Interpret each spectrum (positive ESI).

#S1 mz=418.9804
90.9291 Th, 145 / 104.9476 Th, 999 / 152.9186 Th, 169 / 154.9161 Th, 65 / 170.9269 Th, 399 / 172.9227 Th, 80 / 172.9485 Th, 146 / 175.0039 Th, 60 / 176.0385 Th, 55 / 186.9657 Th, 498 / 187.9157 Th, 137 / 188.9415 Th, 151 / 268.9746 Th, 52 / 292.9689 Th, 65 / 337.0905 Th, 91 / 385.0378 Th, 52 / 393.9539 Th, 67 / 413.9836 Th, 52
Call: Likely inorganic or metal-containing ion. Elutes at 572 s.

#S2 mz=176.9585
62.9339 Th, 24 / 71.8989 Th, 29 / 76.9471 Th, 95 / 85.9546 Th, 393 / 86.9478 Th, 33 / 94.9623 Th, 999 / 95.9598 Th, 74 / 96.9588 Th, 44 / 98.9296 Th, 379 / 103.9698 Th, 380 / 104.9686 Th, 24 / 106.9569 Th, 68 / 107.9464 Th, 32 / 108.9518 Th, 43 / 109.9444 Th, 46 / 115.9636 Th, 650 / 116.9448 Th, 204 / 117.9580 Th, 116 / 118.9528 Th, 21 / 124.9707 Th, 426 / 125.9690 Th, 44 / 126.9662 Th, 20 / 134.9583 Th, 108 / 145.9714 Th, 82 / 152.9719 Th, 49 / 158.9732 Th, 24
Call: Likely inorganic or metal-containing ion. Elutes at 579 s.

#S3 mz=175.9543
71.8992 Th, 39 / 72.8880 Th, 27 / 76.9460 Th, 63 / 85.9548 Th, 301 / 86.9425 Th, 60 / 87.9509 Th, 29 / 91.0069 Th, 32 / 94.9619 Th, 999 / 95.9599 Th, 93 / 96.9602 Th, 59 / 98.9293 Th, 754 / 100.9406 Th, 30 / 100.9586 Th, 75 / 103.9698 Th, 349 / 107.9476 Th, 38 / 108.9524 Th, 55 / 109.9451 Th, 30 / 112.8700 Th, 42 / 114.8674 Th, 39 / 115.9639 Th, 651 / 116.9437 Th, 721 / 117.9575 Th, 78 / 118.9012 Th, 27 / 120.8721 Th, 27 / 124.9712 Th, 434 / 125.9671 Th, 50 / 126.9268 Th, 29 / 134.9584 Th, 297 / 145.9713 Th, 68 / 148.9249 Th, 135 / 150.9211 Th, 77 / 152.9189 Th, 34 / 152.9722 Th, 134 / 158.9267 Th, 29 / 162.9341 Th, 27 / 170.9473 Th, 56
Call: Likely inorganic or metal-containing ion. Elutes at 573 s.

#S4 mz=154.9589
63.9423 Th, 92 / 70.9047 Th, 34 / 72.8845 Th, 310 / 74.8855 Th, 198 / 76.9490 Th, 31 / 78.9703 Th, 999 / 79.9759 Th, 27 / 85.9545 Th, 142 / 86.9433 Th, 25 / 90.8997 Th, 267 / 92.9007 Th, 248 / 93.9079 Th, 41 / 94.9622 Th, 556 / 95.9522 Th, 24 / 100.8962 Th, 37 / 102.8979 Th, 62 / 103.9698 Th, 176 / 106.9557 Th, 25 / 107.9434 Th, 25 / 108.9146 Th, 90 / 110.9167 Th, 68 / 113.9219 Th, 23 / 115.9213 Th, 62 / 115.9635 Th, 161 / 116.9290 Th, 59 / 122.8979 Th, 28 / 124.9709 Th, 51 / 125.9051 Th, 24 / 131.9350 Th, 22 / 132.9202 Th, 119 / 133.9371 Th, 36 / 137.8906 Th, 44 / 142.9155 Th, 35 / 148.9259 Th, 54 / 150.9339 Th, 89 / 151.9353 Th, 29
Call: Likely inorganic or metal-containing ion. Elutes at 576 s.

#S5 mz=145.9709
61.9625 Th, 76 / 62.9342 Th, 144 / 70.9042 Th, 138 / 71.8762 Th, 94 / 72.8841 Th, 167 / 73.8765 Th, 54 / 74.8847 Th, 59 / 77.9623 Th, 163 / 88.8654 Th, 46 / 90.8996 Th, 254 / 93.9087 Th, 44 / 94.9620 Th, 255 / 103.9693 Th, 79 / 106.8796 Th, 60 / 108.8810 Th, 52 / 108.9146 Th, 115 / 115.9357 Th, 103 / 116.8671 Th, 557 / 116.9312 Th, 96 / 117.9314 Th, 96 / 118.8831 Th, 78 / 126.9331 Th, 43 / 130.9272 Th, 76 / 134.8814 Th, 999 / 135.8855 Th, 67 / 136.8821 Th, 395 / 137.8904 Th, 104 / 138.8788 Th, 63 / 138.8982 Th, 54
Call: Likely inorganic or metal-containing ion. Elutes at 576 s.

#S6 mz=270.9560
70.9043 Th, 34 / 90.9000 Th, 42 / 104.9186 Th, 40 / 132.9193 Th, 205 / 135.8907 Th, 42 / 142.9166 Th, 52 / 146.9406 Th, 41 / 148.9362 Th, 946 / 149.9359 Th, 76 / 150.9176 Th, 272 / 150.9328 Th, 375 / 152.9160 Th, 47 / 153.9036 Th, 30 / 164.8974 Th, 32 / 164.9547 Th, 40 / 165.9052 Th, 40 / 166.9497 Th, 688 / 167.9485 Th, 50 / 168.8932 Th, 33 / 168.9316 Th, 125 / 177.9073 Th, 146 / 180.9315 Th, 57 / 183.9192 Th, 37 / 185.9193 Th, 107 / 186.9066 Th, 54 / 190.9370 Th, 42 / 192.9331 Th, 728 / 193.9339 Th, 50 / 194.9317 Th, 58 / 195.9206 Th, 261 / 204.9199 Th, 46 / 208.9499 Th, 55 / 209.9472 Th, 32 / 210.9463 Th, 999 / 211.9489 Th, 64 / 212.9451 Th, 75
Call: Likely inorganic or metal-containing ion. Elutes at 583 s.

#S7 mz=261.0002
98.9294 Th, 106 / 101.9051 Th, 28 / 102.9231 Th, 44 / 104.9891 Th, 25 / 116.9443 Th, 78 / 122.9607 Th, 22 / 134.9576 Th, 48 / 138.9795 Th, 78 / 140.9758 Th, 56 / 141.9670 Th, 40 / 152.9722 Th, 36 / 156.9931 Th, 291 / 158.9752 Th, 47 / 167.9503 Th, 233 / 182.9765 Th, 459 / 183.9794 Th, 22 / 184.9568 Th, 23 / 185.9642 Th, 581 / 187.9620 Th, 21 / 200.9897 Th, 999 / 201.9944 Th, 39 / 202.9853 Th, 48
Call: Likely inorganic or metal-containing ion. Elutes at 596 s.

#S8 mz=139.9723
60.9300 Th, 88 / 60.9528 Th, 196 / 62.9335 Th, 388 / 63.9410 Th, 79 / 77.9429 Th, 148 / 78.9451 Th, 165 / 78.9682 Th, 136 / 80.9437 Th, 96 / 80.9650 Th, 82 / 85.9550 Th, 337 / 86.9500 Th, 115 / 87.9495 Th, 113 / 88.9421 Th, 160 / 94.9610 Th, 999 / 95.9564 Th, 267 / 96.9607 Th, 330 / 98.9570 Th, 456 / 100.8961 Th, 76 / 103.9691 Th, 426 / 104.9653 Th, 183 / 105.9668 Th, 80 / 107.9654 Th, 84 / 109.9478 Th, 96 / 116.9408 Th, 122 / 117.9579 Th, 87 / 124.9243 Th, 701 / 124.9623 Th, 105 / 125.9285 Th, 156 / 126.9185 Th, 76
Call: Likely inorganic or metal-containing ion. Elutes at 601 s.

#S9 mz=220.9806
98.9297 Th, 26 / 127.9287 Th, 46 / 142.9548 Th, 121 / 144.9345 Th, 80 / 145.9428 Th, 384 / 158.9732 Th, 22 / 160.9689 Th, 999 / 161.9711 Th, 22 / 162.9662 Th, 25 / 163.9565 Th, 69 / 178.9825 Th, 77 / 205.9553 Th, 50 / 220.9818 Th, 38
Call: Likely inorganic or metal-containing ion. Elutes at 577 s.

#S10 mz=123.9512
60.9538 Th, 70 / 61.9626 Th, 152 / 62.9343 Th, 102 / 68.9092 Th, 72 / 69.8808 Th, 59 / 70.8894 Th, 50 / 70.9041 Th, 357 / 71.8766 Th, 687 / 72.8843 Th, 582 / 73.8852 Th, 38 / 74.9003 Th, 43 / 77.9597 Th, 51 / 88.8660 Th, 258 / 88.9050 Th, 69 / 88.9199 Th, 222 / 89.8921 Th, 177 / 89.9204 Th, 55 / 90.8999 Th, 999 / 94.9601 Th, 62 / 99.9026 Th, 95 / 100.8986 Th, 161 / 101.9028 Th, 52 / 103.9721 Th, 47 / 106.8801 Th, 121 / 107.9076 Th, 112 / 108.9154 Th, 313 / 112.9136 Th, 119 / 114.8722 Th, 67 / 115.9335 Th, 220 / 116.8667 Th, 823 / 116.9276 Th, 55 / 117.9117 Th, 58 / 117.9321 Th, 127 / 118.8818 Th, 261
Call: Likely inorganic or metal-containing ion. Elutes at 579 s.

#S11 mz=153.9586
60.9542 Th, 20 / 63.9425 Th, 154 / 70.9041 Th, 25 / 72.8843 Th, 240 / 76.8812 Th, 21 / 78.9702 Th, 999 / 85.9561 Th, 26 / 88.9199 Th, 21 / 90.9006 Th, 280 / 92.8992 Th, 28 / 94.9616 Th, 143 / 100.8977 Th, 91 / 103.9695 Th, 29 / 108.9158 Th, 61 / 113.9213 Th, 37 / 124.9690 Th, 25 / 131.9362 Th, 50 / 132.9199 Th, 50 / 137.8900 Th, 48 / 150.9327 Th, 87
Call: Likely inorganic or metal-containing ion. Elutes at 587 s.

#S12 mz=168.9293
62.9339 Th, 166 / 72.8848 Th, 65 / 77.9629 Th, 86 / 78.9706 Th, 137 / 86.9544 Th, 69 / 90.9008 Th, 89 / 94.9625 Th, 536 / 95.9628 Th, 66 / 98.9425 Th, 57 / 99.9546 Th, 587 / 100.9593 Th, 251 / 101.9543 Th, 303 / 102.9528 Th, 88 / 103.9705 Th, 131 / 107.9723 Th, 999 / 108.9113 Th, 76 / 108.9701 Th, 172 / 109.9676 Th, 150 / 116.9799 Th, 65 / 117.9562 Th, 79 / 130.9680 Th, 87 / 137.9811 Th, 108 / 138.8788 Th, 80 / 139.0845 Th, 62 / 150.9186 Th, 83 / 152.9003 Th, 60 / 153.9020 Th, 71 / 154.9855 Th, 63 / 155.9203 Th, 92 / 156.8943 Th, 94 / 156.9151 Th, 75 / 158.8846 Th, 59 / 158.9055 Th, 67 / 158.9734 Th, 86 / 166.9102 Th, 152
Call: Likely inorganic or metal-containing ion. A better scan would help confirm this. Elutes at 598 s.

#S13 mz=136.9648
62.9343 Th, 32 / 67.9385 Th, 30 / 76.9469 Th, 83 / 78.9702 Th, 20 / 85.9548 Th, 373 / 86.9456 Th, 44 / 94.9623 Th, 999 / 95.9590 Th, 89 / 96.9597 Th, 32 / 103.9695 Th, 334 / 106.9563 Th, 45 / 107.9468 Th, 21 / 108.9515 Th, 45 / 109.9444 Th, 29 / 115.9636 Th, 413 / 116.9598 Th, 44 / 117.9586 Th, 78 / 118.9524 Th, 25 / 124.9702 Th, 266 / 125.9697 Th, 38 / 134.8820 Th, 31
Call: Likely inorganic or metal-containing ion. Elutes at 586 s.

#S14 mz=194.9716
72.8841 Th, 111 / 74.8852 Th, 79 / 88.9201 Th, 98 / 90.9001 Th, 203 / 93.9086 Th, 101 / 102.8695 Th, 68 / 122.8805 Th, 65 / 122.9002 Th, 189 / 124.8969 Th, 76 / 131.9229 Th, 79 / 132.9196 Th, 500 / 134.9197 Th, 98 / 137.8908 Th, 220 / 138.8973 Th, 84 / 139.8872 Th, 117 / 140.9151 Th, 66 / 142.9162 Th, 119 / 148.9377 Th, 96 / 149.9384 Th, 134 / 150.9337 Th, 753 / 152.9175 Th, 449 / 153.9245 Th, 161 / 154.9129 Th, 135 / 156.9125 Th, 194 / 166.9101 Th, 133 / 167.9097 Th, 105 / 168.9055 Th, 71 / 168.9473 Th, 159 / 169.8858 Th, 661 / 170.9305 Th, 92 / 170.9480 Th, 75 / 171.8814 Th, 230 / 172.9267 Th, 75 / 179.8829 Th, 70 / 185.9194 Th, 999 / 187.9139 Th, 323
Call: Likely inorganic or metal-containing ion. Elutes at 573 s.

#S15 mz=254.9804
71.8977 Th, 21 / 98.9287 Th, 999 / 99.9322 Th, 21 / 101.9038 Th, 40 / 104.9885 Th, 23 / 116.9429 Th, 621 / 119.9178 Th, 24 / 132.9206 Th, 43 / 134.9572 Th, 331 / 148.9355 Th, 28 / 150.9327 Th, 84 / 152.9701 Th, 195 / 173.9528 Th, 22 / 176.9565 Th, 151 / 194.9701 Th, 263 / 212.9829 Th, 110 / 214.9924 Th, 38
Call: Likely inorganic or metal-containing ion. Elutes at 601 s.

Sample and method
MS platform: impact HD
Setting: anaerobic
Medium: diluted BHI
Extract: 50% methanol-water
Run type: medium control
Treatment: coffee extract
Time: 48 h
Project: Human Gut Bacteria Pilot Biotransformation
